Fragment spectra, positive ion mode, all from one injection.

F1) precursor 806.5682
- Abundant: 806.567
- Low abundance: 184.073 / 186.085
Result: Ion formula C46H81NO8P+; adduct and structure open. This scan alone may not settle the call. Estimated probability 0.96. RT = 1553 s

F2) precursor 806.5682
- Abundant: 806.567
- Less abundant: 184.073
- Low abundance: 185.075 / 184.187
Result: Ion formula C46H81NO8P+; adduct and structure open. Estimated probability 0.98. RT = 1554 s

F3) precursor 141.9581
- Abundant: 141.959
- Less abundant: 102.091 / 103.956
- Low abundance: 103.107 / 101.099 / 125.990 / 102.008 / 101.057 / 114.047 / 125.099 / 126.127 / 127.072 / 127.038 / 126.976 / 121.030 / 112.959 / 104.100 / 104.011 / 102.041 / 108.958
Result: Reads as inorganic or metal-containing ion. This scan alone may not settle the call. Estimated probability 0.78. RT = 1557 s

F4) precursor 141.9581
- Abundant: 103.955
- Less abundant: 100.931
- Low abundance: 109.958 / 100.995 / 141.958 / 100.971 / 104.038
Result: Reads as inorganic or metal-containing ion. This scan alone may not settle the call. Estimated probability 0.78. RT = 1558 s

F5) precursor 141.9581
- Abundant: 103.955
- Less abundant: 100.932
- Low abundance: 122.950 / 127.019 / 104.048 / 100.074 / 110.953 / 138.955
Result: Reads as inorganic or metal-containing ion. Estimated probability 0.80. RT = 1559 s

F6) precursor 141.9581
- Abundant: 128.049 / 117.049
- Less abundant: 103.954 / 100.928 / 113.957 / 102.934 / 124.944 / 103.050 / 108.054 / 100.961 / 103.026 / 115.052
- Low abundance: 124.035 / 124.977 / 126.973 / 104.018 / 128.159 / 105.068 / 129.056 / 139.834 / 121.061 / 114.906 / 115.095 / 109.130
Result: Reads as inorganic or metal-containing ion. This scan alone may not settle the call. Estimated probability 0.78. RT = 1560 s

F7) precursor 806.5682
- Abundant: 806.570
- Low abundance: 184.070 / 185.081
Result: Ion formula probably C46H81NO8P+. This scan alone may not settle the call. RT = 1561 s

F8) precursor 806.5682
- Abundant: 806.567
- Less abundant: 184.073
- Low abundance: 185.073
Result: Ion C46H81NO8P+, likely [M+H]+ of C46H80NO8P; structure open. Estimated probability 0.90. RT = 1562 s

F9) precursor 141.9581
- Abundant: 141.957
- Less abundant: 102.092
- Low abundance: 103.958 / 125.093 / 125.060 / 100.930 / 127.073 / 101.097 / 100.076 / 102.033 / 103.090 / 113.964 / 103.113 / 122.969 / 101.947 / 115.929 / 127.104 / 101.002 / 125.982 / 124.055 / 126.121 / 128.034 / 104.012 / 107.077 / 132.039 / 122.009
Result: Reads as inorganic or metal-containing ion. This scan alone may not settle the call. Estimated probability 0.78. RT = 1566 s

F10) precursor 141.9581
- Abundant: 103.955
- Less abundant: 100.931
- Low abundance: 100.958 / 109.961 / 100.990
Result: Reads as inorganic or metal-containing ion. This scan alone may not settle the call. Estimated probability 0.78. RT = 1567 s

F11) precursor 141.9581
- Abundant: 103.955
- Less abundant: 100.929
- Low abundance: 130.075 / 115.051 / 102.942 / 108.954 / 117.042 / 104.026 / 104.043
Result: Reads as inorganic or metal-containing ion. Estimated probability 0.80. RT = 1568 s

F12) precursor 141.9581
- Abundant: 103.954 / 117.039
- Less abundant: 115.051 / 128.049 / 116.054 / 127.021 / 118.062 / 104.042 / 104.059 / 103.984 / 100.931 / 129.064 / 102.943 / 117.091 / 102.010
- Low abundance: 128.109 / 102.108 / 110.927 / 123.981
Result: Reads as inorganic or metal-containing ion. This scan alone may not settle the call. Estimated probability 0.78. RT = 1569 s

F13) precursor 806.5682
- Abundant: 806.568 [C46H81NO8P+ (precursor)]
- Low abundance: 184.073 / 185.081 [C9H13O4+]
Result: Probably PC 38:6, C46H80NO8P, as [M+H]+. Estimated probability 0.89. RT = 1570 s

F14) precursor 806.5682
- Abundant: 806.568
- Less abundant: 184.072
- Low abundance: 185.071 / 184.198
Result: Ion C46H81NO8P+, likely [M+H]+ of C46H80NO8P; structure open. Likely class: Glycerophospholipids. Estimated probability 0.90. RT = 1571 s

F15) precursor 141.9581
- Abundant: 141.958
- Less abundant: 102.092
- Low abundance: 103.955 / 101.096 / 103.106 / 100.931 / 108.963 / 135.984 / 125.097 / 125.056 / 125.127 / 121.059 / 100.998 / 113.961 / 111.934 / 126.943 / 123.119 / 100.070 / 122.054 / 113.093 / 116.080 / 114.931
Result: Reads as inorganic or metal-containing ion. This scan alone may not settle the call. Estimated probability 0.78. RT = 1574 s

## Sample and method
Organism: Homo sapiens
Instrument: 6520 Quadrupole Time-of-Flight LC/MS
Study design: In vitro metabolism of curcumin by human liver microsomes, analysed by LC-MS to detect curcumin metabolites.
Preparation in this study: Curcumin incubated with human liver microsomes in vitro; analysed by LC-QTOF MS on an Agilent 6520.
Sample: material: human liver microsomes; setting: in vitro incubation; treatment: curcumin
Study: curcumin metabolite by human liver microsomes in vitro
Keywords: curcumin, metabolite
